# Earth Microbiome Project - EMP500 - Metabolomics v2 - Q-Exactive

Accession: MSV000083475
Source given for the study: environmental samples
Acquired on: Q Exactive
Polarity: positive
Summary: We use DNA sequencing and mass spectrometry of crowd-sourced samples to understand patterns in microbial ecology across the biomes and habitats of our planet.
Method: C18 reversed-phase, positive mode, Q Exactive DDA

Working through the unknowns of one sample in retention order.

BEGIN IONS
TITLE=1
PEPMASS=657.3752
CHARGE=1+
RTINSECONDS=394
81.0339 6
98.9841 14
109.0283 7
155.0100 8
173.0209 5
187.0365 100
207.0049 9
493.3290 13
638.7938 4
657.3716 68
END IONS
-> Low-mass fragments fit 109.0283 C6H5O2+, 81.0339 C5H5O+. Tentative formulas, best first: C34H58O10P+ (87% of fragment height); C39H54NaO7+ (87% of fragment height). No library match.

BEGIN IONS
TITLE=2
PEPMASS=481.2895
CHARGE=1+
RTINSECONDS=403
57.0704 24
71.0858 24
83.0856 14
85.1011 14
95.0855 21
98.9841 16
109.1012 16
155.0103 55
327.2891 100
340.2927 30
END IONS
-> Tentative composition C23H46O8P+. Class: Glycerophospholipids.
Fragment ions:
- 327.2891: C20H39O3+ loss of C3H7O5P
- 155.0103: C3H8O5P+
- 109.1012: C8H13+
- 98.9841: H4O4P+
- 95.0855: C7H11+
- 85.1011: C6H13+
- 83.0856: C6H11+
- 71.0858: C5H11+
- 57.0704: C4H9+

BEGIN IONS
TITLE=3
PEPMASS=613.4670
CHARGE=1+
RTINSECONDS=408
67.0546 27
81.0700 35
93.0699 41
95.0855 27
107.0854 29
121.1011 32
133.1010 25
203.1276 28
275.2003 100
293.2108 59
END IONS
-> Tentative composition C35H65O8+.
Structure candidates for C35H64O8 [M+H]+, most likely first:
- 20% Annopentocin A, CCCCCCCCCCCCC(O)C(O)CCC(O)C1CCC(CC(O)CCCCCC(O)CC2=CC(C)OC2=O)O1
- 12% Annomuricin B, CCCCCCCCCCCCC(O)C1CCC(C(O)CCCC(O)C(O)CCCCCC(O)CC2=CC(C)OC2=O)O1
- 68% other
Fragment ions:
- 293.2108: C18H29O3+
- 275.2003: C18H27O2+
- 203.1276: C10H19O4+
- 107.0854: C8H11+
- 95.0855: C7H11+
- 93.0699: C7H9+
- 81.0700: C6H9+
- 67.0546: C5H7+

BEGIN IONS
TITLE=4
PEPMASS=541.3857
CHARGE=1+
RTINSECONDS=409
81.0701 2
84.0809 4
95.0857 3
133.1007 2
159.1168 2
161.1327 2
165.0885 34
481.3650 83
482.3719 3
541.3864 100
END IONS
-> Tentative composition C32H54NaO5+.
Structure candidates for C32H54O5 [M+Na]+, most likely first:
- 39% CC(=O)OC1CC2C3(C)CCC(O)C(C)(C)C3CCC2(C)C2(C)CCC(C3(C)CCC(C(C)(C)O)O3)C12
- 17% CC(=O)OC1CC2C(C3(C)CCC(C(C)(C)O)O3)CCC2(C)C2(C)CCC3C(C)(C)C(O)CCC3(C)C12
- 44% other
Fragment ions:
- 541.3864: C32H54NaO5+ (precursor)
- 481.3650: C30H50NaO3+ loss of C2H4O2
- 165.0885: C8H14NaO2+

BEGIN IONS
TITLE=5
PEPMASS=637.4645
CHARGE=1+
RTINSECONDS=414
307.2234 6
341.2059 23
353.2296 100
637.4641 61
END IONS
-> No formula scored well. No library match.

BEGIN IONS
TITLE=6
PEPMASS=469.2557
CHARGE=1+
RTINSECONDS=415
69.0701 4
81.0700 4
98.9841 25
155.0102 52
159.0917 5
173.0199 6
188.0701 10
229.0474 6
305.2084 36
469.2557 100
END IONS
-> Tentative composition C26H38NaO6+.
Fragment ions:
- 469.2557: C26H38NaO6+ (precursor)
- 305.2084: C17H30NaO3+ loss of C9H8O3
- 229.0474: C11H10NaO4+
- 173.0199: C8H6NaO3+
- 81.0700: C6H9+
- 69.0701: C5H9+

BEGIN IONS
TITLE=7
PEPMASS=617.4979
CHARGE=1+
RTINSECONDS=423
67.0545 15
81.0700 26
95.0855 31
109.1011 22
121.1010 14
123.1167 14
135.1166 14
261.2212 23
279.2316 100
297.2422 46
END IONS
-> Tentative formulas, best first: C35H69O8+ (100% of fragment height). Top candidate: [M+H]+ of C35H68O8. Assuming C35H69O8+: fragments: 297.2422 C18H33O3+, 279.2316 C18H31O2+, 261.2212 C18H29O+, 109.1011 C8H13+, 95.0855 C7H11+, 81.0700 C6H9+, 67.0545 C5H7+. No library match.

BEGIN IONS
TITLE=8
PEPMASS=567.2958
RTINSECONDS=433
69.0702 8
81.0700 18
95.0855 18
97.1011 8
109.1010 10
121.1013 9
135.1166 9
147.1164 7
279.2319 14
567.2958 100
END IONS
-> Low-mass fragments fit 109.1010 C8H13+, 97.1011 C7H13+, 95.0855 C7H11+, 81.0700 C6H9+, 69.0702 C5H9+. Tentative formulas, best first: C33H43O8+ (100% of fragment height). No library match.

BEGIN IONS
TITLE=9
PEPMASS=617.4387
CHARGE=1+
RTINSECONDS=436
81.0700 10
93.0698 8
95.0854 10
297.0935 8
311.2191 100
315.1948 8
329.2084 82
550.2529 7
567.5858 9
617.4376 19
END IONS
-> Low-mass fragments fit 95.0854 C7H11+, 93.0698 C7H9+, 81.0700 C6H9+. Tentative formulas, best first: C35H62NaO7+ (73% of fragment height). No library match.

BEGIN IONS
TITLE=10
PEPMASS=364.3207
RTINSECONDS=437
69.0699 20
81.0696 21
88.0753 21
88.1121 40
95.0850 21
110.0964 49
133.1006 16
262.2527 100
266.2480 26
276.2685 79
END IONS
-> A weak lead: Cer 23:2;O2, C23H43NO3, [M+H-H2O]+.
Fragment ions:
- 276.2685: C19H34N+ loss of C4H8O2
- 266.2480: C17H32NO+ loss of C6H10O
- 262.2527: C18H32N+ loss of C5H10O2
- 110.0964: C7H12N+
- 95.0850: C7H11+
- 88.1121: C5H14N+
- 88.0753: C4H10NO+
- 81.0696: C6H9+
- 69.0699: C5H9+

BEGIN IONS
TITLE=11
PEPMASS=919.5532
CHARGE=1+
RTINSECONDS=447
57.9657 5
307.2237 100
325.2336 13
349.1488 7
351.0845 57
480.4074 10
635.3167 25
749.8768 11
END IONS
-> Tentative composition C52H80NaO12+.
Fragment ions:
- 635.3167: C35H48NaO9+
- 351.0845: C18H16NaO6+
- 349.1488: C15H25O9+
- 325.2336: C17H34NaO4+
- 307.2237: C17H32NaO3+

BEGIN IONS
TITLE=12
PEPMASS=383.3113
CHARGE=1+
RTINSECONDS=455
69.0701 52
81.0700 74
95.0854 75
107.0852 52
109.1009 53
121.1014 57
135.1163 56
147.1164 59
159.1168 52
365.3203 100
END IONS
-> Low-mass fragments fit 159.1168 C12H15+, 109.1009 C8H13+, 107.0852 C8H11+, 95.0854 C7H11+, 81.0700 C6H9+, 69.0701 C5H9+. No formula scored well. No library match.

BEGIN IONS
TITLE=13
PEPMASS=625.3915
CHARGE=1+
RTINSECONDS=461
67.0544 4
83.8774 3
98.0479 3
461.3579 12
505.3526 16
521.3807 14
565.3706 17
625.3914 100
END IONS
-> Tentative composition C32H58NaO10+.
Fragment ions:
- 625.3914: C32H58NaO10+ (precursor)
- 565.3706: C30H54NaO8+ loss of C2H4O2
- 521.3807: C29H54NaO6+ loss of C3H4O4
- 505.3526: C30H49O6+ loss of C2H9NaO4
- 67.0544: C5H7+

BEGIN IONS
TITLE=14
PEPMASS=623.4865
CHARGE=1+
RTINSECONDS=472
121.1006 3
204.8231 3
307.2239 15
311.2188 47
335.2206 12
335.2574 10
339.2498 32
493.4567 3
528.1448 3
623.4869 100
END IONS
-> Tentative formulas, best first: C35H68NaO7+ (66% of fragment height). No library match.

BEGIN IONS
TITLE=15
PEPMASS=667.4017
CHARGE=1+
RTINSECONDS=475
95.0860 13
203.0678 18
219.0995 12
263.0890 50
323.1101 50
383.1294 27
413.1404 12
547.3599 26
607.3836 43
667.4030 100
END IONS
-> Low-mass fragments fit 95.0860 C7H11+. No formula scored well. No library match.

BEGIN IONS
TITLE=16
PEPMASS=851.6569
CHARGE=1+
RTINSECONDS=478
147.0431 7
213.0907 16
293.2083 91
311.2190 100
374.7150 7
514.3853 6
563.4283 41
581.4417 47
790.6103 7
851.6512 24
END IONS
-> Tentative composition C48H92NaO10+. This ion alone may not settle the call.
Fragment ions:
- 851.6512: C48H92NaO10+ (precursor)
- 581.4417: C34H61O7+
- 563.4283: C32H60NaO6+
- 311.2190: C16H32NaO4+
- 293.2083: C16H30NaO3+
- 213.0907: C14H13O2+
- 147.0431: C9H7O2+

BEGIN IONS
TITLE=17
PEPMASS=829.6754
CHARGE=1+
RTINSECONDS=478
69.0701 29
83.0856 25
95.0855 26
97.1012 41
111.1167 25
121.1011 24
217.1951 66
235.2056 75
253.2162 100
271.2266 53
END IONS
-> Low-mass fragments fit 111.1167 C8H15+, 97.1012 C7H13+, 95.0855 C7H11+, 83.0856 C6H11+, 69.0701 C5H9+. No formula scored well. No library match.

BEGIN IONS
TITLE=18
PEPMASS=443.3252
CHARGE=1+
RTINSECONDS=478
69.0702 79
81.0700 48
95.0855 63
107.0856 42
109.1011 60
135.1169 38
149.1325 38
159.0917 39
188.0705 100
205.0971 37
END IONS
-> Tentatively C16:0 N-Acyl Tryptophan, CCCCCCCCCCCCCCCC(=O)NC(Cc1c[nH]c2ccccc12)C(=O)O or a related isomer (C27H42N2O3, [M+H]+). Class: Carboxylic acids and derivatives. A better scan would help confirm this.
Structure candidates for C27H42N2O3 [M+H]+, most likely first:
- 55% C16:0 N-Acyl Tryptophan, CCCCCCCCCCCCCCCC(=O)NC(Cc1c[nH]c2ccccc12)C(=O)O
- 45% other
Fragment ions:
- 205.0971: C11H13N2O2+
- 188.0705: C11H10NO2+
- 159.0917: C10H11N2+
- 109.1011: C8H13+
- 107.0856: C8H11+
- 95.0855: C7H11+
- 81.0700: C6H9+
- 69.0702: C5H9+

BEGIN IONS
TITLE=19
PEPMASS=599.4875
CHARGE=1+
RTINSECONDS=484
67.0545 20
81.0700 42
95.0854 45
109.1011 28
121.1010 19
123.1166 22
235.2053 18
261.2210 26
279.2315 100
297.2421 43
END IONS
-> Tentative composition C35H67O7+.
Fragment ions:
- 297.2421: C18H33O3+
- 279.2315: C18H31O2+
- 261.2210: C18H29O+
- 235.2053: C16H27O+
- 109.1011: C8H13+
- 95.0854: C7H11+
- 81.0700: C6H9+
- 67.0545: C5H7+

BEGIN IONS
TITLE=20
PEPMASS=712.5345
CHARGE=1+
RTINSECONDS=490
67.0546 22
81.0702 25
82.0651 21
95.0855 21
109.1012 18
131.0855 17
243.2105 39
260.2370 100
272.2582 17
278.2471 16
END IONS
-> A weak lead: HexCer 34:3;O3, C40H73NO9, [M+H]+.
Fragment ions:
- 278.2471: C18H32NO+
- 272.2582: C16H34NO2+
- 260.2370: C18H30N+
- 243.2105: C18H27+
- 131.0855: C10H11+
- 109.1012: C8H13+
- 95.0855: C7H11+
- 82.0651: C5H8N+
- 81.0702: C6H9+
- 67.0546: C5H7+

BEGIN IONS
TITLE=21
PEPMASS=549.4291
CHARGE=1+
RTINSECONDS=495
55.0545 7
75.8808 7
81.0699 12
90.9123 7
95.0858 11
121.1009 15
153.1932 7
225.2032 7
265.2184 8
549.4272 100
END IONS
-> Tentative composition C37H57O3+.
Fragment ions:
- 549.4272: C37H57O3+ (precursor)
- 95.0858: C7H11+
- 81.0699: C6H9+
- 55.0545: C4H7+

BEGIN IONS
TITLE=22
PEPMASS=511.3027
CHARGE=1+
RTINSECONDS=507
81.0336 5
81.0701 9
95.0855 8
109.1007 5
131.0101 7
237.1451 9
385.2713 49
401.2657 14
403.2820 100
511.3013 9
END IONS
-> Tentative composition C29H44NaO6+. This ion alone may not settle the call.
Fragment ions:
- 511.3013: C29H44NaO6+ (precursor)
- 403.2820: C23H40NaO4+ loss of C6H4O2
- 401.2657: C23H38NaO4+ loss of C6H6O2
- 385.2713: C23H38NaO3+ loss of C6H6O3
- 237.1451: C12H22NaO3+
- 131.0101: C6H4NaO2+
- 109.1007: C8H13+
- 95.0855: C7H11+
- 81.0701: C6H9+
- 81.0336: C5H5O+

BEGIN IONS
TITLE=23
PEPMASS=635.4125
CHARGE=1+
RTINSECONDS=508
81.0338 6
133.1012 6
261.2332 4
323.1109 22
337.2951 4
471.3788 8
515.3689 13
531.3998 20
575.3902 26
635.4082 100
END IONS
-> Precursor loses C2H4O2 to 575.3902. Low-mass fragments fit 81.0338 C5H5O+. No formula scored well. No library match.

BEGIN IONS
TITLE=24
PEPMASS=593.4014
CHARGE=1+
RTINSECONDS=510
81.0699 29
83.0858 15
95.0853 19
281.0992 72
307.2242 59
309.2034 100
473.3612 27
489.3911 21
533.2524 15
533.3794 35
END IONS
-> Precursor loses C2H4O2 to 533.3794. Low-mass fragments fit 95.0853 C7H11+, 83.0858 C6H11+, 81.0699 C6H9+. Tentative formulas, best first: C32H58NaO8+ (78% of fragment height). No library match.

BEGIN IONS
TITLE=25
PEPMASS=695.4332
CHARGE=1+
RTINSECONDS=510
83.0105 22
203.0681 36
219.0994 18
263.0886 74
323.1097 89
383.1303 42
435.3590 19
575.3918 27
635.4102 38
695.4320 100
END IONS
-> No formula scored well. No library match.

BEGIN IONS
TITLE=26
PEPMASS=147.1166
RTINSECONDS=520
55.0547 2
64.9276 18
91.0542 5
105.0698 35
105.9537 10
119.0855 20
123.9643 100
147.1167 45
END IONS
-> Tentative composition C11H15+. Some main peaks are unassigned, so the spectrum may be mixed.

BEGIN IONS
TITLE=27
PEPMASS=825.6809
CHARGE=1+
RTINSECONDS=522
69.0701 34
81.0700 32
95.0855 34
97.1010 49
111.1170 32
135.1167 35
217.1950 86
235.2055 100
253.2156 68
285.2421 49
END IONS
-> Low-mass fragments fit 111.1170 C8H15+, 97.1010 C7H13+, 95.0855 C7H11+, 81.0700 C6H9+, 69.0701 C5H9+. No formula scored well. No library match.

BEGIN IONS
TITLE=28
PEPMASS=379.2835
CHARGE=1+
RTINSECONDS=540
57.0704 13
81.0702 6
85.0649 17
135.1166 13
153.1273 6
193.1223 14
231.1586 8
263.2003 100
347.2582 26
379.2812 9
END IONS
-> C23H39O4+; most likely C23H38O4 as [M+H]+. No structure assigned.
Fragment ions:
- 379.2812: C23H39O4+ (precursor)
- 347.2582: C22H35O3+ loss of CH4O
- 263.2003: C17H27O2+ loss of C6H12O2
- 231.1586: C12H23O4+ loss of C11H16
- 193.1223: C12H17O2+ loss of C11H22O2
- 153.1273: C10H17O+
- 85.0649: C5H9O+
- 81.0702: C6H9+
- 57.0704: C4H9+

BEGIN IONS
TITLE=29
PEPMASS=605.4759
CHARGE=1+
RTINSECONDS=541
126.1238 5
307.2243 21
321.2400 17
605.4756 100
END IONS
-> Tentative composition C37H65O6+. A better scan would help confirm this.

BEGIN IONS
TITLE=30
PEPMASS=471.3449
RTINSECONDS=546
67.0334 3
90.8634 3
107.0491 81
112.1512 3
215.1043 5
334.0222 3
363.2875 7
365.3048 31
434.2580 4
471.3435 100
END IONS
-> Tentative composition C28H48NaO4+. This ion alone may not settle the call.
Fragment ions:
- 471.3435: C28H48NaO4+ (precursor)
- 365.3048: C23H41O3+ loss of C5H7NaO
- 363.2875: C21H40NaO3+ loss of C7H8O
- 215.1043: C12H16NaO2+
- 107.0491: C7H7O+
